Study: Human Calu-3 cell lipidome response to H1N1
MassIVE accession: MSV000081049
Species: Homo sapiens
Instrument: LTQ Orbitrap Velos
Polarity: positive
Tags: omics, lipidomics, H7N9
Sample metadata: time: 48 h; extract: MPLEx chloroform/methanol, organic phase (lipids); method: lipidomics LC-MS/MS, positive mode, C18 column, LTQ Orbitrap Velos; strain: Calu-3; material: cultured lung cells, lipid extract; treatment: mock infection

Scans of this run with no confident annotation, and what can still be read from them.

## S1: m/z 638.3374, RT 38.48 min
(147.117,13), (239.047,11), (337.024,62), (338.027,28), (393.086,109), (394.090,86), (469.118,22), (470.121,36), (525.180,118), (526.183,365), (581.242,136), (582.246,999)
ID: Best ion formula, uncertain: C33H54NO7P2+. This ion alone may not settle the call. Much of the strong signal is not assigned to this ion.

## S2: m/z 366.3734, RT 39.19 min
(138.055,8), (284.295,561) <C18H38NO+ loss of C6H10>, (366.373,999) <C24H48NO+ precursor>
ID: Composition C24H48NO+; not identified further. A better scan would help confirm this.
Structure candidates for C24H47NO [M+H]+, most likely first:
N-cyclohexyloctadecanamide, CCCCCCCCCCCCCCCCCC(=O)NC1CCCCC1 (0.11)
N-(3-ethylcyclobutyl)octadecanamide, CCCCCCCCCCCCCCCCCC(=O)NC1CC(CC)C1 (0.03)
none of these (0.86)

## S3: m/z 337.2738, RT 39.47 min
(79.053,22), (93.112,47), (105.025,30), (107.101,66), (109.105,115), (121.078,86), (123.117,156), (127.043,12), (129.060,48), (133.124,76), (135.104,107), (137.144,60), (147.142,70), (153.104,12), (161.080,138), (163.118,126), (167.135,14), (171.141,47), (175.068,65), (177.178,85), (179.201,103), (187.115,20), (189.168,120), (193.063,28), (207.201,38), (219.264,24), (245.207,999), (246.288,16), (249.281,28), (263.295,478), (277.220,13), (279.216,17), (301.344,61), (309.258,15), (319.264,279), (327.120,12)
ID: Best ion formula, uncertain: C21H37O3+. Much of the strong signal is not assigned to this ion.

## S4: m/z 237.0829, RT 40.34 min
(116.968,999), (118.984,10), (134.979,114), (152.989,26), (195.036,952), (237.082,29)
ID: Probably not a sample metabolite as such: calcium adduct ion, CaC8H21O3S+.

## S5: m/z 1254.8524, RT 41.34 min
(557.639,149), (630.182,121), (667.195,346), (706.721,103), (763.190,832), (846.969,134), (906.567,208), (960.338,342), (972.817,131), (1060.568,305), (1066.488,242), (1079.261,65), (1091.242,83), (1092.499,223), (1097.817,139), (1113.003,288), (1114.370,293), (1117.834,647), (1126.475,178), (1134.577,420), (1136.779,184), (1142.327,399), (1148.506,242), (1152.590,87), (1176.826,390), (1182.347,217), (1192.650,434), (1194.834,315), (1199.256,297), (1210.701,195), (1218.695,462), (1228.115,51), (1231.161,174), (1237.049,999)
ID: Best ion formula, uncertain: C62H113N13NaO12+. Much of the strong signal is not assigned to this ion.

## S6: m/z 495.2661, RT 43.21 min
(95.086,28), (109.101,22), (211.205,12), (327.077,183) <C18H16O4P+>, (383.140,677) <C22H24O4P+>, (389.946,10), (439.203,999) <C26H32O4P+ loss of C4H8>, (495.262,24) <C30H40O4P+ precursor>
ID: [M+H]+ of C30H39O4P; a weak lead is tris(4-tert-butylphenyl) phosphate, CC(C)(C)c1ccc(OP(=O)(Oc2ccc(C(C)(C)C)cc2)Oc2ccc(C(C)(C)C)cc2)cc1 or something close to it. Class: Organic phosphoric acids and derivatives.
Structure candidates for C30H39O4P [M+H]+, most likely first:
tris(4-tert-butylphenyl) phosphate, CC(C)(C)c1ccc(OP(=O)(Oc2ccc(C(C)(C)C)cc2)Oc2ccc(C(C)(C)C)cc2)cc1 (0.33)
Tris(tert-butylphenyl) phosphate, CC(C)(C)c1ccccc1OP(=O)(Oc1ccccc1C(C)(C)C)Oc1ccccc1C(C)(C)C (0.09)
tris[4-(2-methylpropyl)phenyl] phosphate, CC(C)Cc1ccc(OP(=O)(Oc2ccc(CC(C)C)cc2)Oc2ccc(CC(C)C)cc2)cc1 (0.06)
none of these (0.52)

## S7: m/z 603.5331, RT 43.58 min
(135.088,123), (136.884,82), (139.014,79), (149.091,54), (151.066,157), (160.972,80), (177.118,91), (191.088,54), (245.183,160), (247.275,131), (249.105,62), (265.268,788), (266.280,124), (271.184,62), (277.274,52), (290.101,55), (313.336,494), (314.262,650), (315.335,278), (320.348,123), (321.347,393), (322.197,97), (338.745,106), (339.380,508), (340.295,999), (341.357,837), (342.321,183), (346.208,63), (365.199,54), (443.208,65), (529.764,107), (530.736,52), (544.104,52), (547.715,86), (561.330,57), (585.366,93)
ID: Composition C39H71O4+; not identified further. A better scan would help confirm this.

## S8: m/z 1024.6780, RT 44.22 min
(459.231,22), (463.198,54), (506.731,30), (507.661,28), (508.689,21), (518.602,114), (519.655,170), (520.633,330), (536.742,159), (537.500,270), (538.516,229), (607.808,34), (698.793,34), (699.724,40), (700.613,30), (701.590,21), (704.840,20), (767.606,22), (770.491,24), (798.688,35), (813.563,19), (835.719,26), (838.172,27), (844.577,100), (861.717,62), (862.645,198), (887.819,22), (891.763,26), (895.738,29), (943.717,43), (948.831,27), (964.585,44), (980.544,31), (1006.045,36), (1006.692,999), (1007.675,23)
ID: Best ion formula, uncertain: C52H98NO18+. Much of the strong signal is not assigned to this ion.
